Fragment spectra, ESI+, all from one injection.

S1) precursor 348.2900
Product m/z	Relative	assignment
85.1014	158	C6H13+
88.0758	72	C4H10NO+
100.0758	46	C5H10NO+
118.0864	121	C5H12NO2+
135.0806	53	C9H11O+
144.1023	18	C7H14NO2+
162.1127	39
171.1174	17	C13H15+
177.1277	18	C12H17O+
222.1491	124	C13H20NO2+
261.2217	48	C18H29O+ loss of C4H9NO
271.1699	30
285.1845	24
295.1696	20
313.1801	46
330.3150	17
331.1900	59
348.2895	999	C22H38NO2+ (precursor)
-> Best ion formula, uncertain: C22H38NO2+. It comes off at 9.3 min.

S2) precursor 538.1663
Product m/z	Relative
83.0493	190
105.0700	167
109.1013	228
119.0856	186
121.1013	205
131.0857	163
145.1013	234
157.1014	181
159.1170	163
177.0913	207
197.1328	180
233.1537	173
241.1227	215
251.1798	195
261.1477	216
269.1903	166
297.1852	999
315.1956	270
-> Fragments with one fitting formula: 159.1170 C12H15+, 157.1014 C12H13+, 145.1013 C11H13+, 131.0857 C10H11+, 121.1013 C9H13+, 119.0856 C9H11+, 109.1013 C8H13+, 105.0700 C8H9+, 83.0493 C5H7O+. It comes off at 9.3 min.

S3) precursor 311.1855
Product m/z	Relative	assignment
103.0753	13
111.0441	39
125.0597	13
149.0962	11
153.0547	86	C8H9O3+
163.1117	12
181.0496	46	C9H9O4+
181.1223	28
191.1067	47	C12H15O2+
209.1173	999	C12H17O3+
219.1019	12
237.1123	826	C13H17O4+ loss of C4H10O
255.1229	160	C13H19O5+ loss of C4H8
293.1755	70	C17H25O4+ loss of H2O
311.1845	49	C17H27O5+ (precursor)
-> Likely formula C17H26O5 ([M+H]+, ion C17H27O5+). It comes off at 9.4 min.

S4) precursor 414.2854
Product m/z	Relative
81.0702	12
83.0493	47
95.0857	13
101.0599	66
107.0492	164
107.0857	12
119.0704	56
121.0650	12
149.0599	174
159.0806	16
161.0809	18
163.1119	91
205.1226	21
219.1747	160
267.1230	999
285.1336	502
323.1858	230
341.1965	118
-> Ion formula C22H40NO6+; adduct and structure open. Some main peaks are unassigned, so the spectrum may be mixed. It comes off at 9.5 min.

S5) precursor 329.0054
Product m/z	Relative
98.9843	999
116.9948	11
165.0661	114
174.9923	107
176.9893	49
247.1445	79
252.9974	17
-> Best ion formula, uncertain: C9H19Cl3O4P+. What was isolated is the M+2 isotope of that ion. It comes off at 9.5 min.

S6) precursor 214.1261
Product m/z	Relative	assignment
102.0010	999	C3H4NOS+
214.1262	510	C11H20NOS+ (precursor)
-> Likely Octhilinone, CCCCCCCCn1sccc1=O (C11H19NOS, [M+H]+). This scan alone may not settle the call. It comes off at 9.5 min.
Structure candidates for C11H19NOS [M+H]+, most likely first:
- Octhilinone, CCCCCCCCn1sccc1=O (88%)
- none of these (12%)

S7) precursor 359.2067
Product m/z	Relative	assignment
81.0701	164	C6H9+
95.0855	152	C7H11+
105.0700	200	C8H9+
109.1013	275	C8H13+
119.0856	172	C9H11+
129.0183	926	C5H5O4+
131.0856	178	C10H11+
139.0027	438
143.0857	177	C11H11+
145.1013	197	C11H13+
157.0134	999	C6H5O5+
157.1013	210	C12H13+
171.1169	153	C13H15+
185.0811	419	C9H13O4+
197.1327	202	C15H17+
281.1903	171
299.2001	264
341.1995	236
-> Likely formula C18H30O7 ([M+H]+, ion C18H31O7+). Likely class: Carboxylic acids and derivatives. It comes off at 9.5 min.

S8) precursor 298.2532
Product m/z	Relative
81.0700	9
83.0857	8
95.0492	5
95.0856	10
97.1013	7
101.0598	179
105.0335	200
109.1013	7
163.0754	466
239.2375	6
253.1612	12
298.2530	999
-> Best ion formula, uncertain: C21H32N+. Possibly formed in the source. It comes off at 9.6 min.

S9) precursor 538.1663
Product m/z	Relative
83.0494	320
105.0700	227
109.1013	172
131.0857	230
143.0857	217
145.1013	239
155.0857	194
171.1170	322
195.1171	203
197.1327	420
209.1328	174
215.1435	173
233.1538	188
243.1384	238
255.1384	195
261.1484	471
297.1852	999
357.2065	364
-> Tentative formulas, best first: C19H34NNaO13P+ (score 0.09, explains 100%). Fragments with one fitting formula: 171.1170 C13H15+, 155.0857 C12H11+, 145.1013 C11H13+, 143.0857 C11H11+, 131.0857 C10H11+, 109.1013 C8H13+, 105.0700 C8H9+, 83.0494 C5H7O+. It comes off at 9.7 min.

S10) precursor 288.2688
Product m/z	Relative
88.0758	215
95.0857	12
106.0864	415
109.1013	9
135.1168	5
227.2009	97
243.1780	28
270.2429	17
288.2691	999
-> Best ion formula, uncertain: C20H34N+. This ion alone may not settle the call. It comes off at 9.8 min.

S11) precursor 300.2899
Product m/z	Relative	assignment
85.1014	22	C6H13+
102.0549	6
104.0707	282	C4H10NO2+
255.1781	66
258.1848	6
300.2896	999	C18H38NO2+ (precursor)
-> Likely formula C18H37NO2 ([M+H]+, ion C18H38NO2+). It comes off at 9.9 min.
Structure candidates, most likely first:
- carboxymethyl-dimethyl-tetradecylazanium, CCCCCCCCCCCCCC[N+](C)(C)CC(=O)O as [M]+ (4%)
- tetradecyl 4-aminobutanoate, CCCCCCCCCCCCCCOC(=O)CCCN as [M+H]+ (4%)
- laurcetium, CCCCCCCCCCCC[N+](C)(C)CC(=O)OCC as [M]+ (3%)
- none of these (89%)

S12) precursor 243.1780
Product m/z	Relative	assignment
77.0059	54	C2H5OS+
81.0701	90	C6H9+
83.0857	47	C6H11+
91.0213	24	C3H7OS+
95.0856	113	C7H11+
97.1013	71	C7H13+
105.0371	21	C4H9OS+
109.1013	104	C8H13+
111.1170	47	C8H15+
115.0578	11	C6H11S+
119.0527	27	C5H11OS+
121.1013	12	C9H13+
123.1169	82	C9H15+
133.0683	25	C6H13OS+
135.1170	12	C10H15+
137.1326	47	C10H17+
193.1953	41	C14H25+ loss of H2OS
243.1779	999	C14H27OS+ (precursor)
-> Likely formula C14H26OS ([M+H]+, ion C14H27OS+). It comes off at 9.9 min.

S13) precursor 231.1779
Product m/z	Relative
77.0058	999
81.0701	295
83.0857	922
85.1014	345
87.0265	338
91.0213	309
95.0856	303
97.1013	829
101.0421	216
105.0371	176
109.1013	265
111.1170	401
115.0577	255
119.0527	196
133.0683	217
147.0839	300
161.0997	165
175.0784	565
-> Tentative formulas, best first: C13H27OS+ (score 0.82, explains 94%). The first would be C13H26OS as [M+H]+. Under C13H27OS+: assigned ions: 161.0997 C8H17OS+, 147.0839 C7H15OS+, 133.0683 C6H13OS+, 119.0527 C5H11OS+, 115.0577 C6H11S+, 111.1170 C8H15+, 109.1013 C8H13+, 105.0371 C4H9OS+, 101.0421 C5H9S+, 97.1013 C7H13+, 95.0856 C7H11+, 91.0213 C3H7OS+, 87.0265 C4H7S+, 85.1014 C6H13+, 83.0857 C6H11+, 81.0701 C6H9+, 77.0058 C2H5OS+. It comes off at 10.0 min.

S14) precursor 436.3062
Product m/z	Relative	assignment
81.0702	121	C6H9+
91.0543	91	C7H7+
95.0857	124	C7H11+
105.0700	212	C8H9+
109.1013	227	C8H13+
119.0857	126	C9H11+
133.1014	126	C10H13+
145.1014	173	C11H13+
157.1015	120	C12H13+
177.0913	188	C11H13O2+
191.1069	100	C12H15O2+
197.1326	100	C15H17+
231.1384	117	C15H19O2+
243.1383	644
257.1540	202
259.1695	131	C17H23O2+
299.2010	999
359.2224	352	C22H31O4+ loss of C3H11NO
-> Likely formula C25H38O5 ([M+NH4]+, ion C25H42NO5+). It comes off at 10.3 min.

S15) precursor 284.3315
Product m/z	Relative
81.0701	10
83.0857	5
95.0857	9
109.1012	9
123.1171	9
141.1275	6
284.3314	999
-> Best ion formula, uncertain: C19H42N+. This scan alone may not settle the call. It comes off at 10.3 min.

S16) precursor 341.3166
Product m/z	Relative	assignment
81.0701	418	C6H9+
93.0700	244	C7H9+
95.0857	538	C7H11+
107.0856	279	C8H11+
109.1014	374	C8H13+
121.1013	399	C9H13+
135.1170	276	C10H15+
153.1276	266	C10H17O+
169.1013	245
183.1171	267
197.1327	346
239.1434	303
253.1954	309
261.2217	320
279.2323	991
281.1903	603
296.2125	438
296.2586	999	C18H34NO2+ loss of C2H7N
-> Best ion formula, uncertain: C20H41N2O2+. This ion alone may not settle the call. It comes off at 10.4 min.

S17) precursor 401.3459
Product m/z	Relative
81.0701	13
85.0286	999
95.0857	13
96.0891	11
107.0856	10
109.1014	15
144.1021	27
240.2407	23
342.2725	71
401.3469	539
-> Tentative formulas, best first: C24H49O2S+ (score 0.08, explains 68%). Fragments with one fitting formula: 85.0286 C4H5O2+. It comes off at 10.4 min.

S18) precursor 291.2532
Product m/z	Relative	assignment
83.0858	61	C6H11+
85.1014	253	C6H13+
89.0598	999
97.1013	43	C7H13+
107.0704	56	C4H11O3+
133.0861	190
149.0422	37
151.0967	322	C6H15O4+
161.0422	63
163.0578	43
175.0578	125
177.0734	52
189.0734	158
191.0892	41
203.0891	177
217.1049	185
231.1202	97
274.1754	37
-> Tentatively 2-[2-(2-decoxyethoxy)ethoxy]ethanol, CCCCCCCCCCOCCOCCOCCO or a related isomer (C16H34O4, [M+H]+). Likely class: Organooxygen compounds. It comes off at 10.4 min.
Structure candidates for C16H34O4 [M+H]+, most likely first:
- 2-[2-(2-decoxyethoxy)ethoxy]ethanol, CCCCCCCCCCOCCOCCOCCO (54%)
- 2-[2-[2-(8-methylnonoxy)ethoxy]ethoxy]ethanol, CC(C)CCCCCCCOCCOCCOCCO (7%)
- 2-[2-[2-(3-methylnonoxy)ethoxy]ethoxy]ethanol, CCCCCCC(C)CCOCCOCCOCCO (3%)
- 2-[2-[2-(7-methylnonoxy)ethoxy]ethoxy]ethanol, CCC(C)CCCCCCOCCOCCOCCO (3%)
- none of these (33%)

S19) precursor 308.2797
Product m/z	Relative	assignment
83.0858	24
85.1014	242	C6H13+
89.0599	999
95.0857	12
99.1170	13
107.0704	59	C4H11O3+
133.0860	300
141.1641	13
151.0967	771	C6H15O4+
229.2165	30
258.2299	31
291.2533	263	C16H35O4+ loss of NH3
-> Tentatively 2-[2-(2-decoxyethoxy)ethoxy]ethanol, CCCCCCCCCCOCCOCCOCCO or a related isomer (C16H34O4, [M+NH4]+). Likely class: Organooxygen compounds. It comes off at 10.5 min.
Structure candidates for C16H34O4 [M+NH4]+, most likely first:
- 2-[2-(2-decoxyethoxy)ethoxy]ethanol, CCCCCCCCCCOCCOCCOCCO (56%)
- 2-[2-[2-(8-methylnonoxy)ethoxy]ethoxy]ethanol, CC(C)CCCCCCCOCCOCCOCCO (11%)
- none of these (33%)

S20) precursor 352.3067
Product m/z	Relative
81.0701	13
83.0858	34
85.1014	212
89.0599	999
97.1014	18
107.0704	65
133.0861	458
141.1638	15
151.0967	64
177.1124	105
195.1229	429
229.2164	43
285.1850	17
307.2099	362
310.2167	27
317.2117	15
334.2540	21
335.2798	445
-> Mass differences fit NH3 to 335.2798. Fragments with one fitting formula: 151.0967 C6H15O4+, 133.0861 C6H13O3+, 107.0704 C4H11O3+, 89.0599 C4H9O2+, 85.1014 C6H13+. It comes off at 10.5 min.

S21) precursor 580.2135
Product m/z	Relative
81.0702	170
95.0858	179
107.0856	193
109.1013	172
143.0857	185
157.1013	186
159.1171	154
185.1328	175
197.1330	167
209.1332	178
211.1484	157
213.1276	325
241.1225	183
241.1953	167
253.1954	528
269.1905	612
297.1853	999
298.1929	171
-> Tentative formulas, best first: C38H30NO5+ (score 0.21, explains 100%). Fragments with one fitting formula: 159.1171 C12H15+, 157.1013 C12H13+, 143.0857 C11H11+, 109.1013 C8H13+, 107.0856 C8H11+, 95.0858 C7H11+, 81.0702 C6H9+. It comes off at 10.5 min.

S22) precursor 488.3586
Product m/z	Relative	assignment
87.0442	79	C4H7O2+
89.0598	999
93.0700	69	C7H9+
121.0649	621	C8H9O+
133.0860	711
147.0806	170	C10H11O+
149.0963	43	C10H13O+
165.0912	505	C10H13O2+
177.1125	180
209.1174	168	C12H17O3+
233.1903	305	C16H25O+
271.1541	60	C14H23O5+
277.2166	432
315.1807	41	C16H27O6+
321.2426	57
359.2068	691	C18H31O7+
471.3321	381	C26H47O7+ loss of NH3
488.3575	32	C26H50NO7+ (precursor)
-> Likely CC(C)(C)CC(C)(C)c1ccc(OCCOCCOCCOCCOCCOCCO)cc1 (C26H46O7, [M+NH4]+). Likely class: Benzene and substituted derivatives. It comes off at 10.5 min.
Structure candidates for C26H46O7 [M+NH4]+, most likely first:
- CC(C)(C)CC(C)(C)c1ccc(OCCOCCOCCOCCOCCOCCO)cc1 (78%)
- none of these (22%)

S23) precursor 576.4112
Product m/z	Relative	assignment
87.0443	157	C4H7O2+
89.0599	999	C4H9O2+
93.0701	47	C7H9+
121.0649	298	C8H9O+
131.0706	66	C6H11O3+
133.0861	847	C6H13O3+
147.0806	161	C10H11O+
149.0965	61	C10H13O+
165.0914	266	C10H13O2+
177.1127	243	C8H17O4+
191.1071	49	C12H15O2+
209.1172	81	C12H17O3+
233.1904	352	C16H25O+
277.2167	519	C18H29O2+
321.2426	91
447.2599	207	C22H39O9+
559.3851	337	C30H55O9+ loss of NH3
576.4113	100	C30H58NO9+ (precursor)
-> [M+NH4]+ of C30H54O9; best candidate, uncertain: Anapoe-X-114, CC(C)(C)CC(C)(C)c1ccc(OCCOCCOCCOCCOCCOCCOCCOCCO)cc1. It comes off at 10.5 min.
Structure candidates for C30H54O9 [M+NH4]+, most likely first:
- Anapoe-X-114, CC(C)(C)CC(C)(C)c1ccc(OCCOCCOCCOCCOCCOCCOCCOCCO)cc1 (53%)
- CCCCCCCCc1ccc(OCCOCCOCCOCCOCCOCCOCCOCCO)cc1 (11%)
- none of these (36%)

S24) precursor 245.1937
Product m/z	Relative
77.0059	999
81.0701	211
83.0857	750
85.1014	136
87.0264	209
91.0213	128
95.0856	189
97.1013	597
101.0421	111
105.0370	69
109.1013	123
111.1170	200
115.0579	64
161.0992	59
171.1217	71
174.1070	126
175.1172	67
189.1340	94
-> Tentative formulas, best first: C14H29OS+ (score 0.55, explains 90%). The first would be C14H28OS as [M+H]+. Under C14H29OS+: peaks explained: 161.0992 C8H17OS+, 115.0579 C6H11S+, 111.1170 C8H15+, 109.1013 C8H13+, 105.0370 C4H9OS+, 101.0421 C5H9S+, 97.1013 C7H13+, 95.0856 C7H11+, 91.0213 C3H7OS+, 87.0264 C4H7S+, 85.1014 C6H13+, 83.0857 C6H11+, 81.0701 C6H9+, 77.0059 C2H5OS+. It comes off at 10.5 min.

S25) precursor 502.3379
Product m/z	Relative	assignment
87.0442	520	C4H7O2+
89.0599	273	C4H9O2+
103.0391	999	C4H7O3+
107.0858	147	C8H11+
121.0650	332	C8H9O+
131.0704	362	C6H11O3+
133.0859	186	C6H13O3+
135.0805	321	C9H11O+
149.0961	178	C10H13O+
165.0912	332	C10H13O2+
179.1067	178	C11H15O2+
185.1538	223	C11H21O2+
209.1165	141	C12H17O3+
221.1165	144
233.1902	152	C16H25O+
241.1436	333	C13H21O4+
277.2163	185	C18H29O2+
373.1858	402	C18H29O8+
-> [M+NH4]+ of C26H44O8; best candidate, uncertain: CC(C)(C)CC(C)(C)c1ccc(OCCOCCOCCOCCOCCOCC(=O)O)cc1. It comes off at 10.5 min.
Structure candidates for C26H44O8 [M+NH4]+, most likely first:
- CC(C)(C)CC(C)(C)c1ccc(OCCOCCOCCOCCOCCOCC(=O)O)cc1 (56%)
- CCCCCCCCc1ccc(OCCOCCOCCOCCOCCOCC(=O)O)cc1 (12%)
- CCCCCC(C)(C)c1ccc(OCCOCCOCCOCCOCCOCC(=O)O)cc1 (3%)
- none of these (29%)

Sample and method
Source given for the study: environmental samples
Mass spectrometer: Q Exactive
Study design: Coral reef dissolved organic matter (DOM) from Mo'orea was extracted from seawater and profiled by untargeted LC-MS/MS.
Material: seawater DOM (PPL extract)
Method: Q Exactive LC-MS/MS, PPL extract
Setting: coral reef, Mo'orea
Project: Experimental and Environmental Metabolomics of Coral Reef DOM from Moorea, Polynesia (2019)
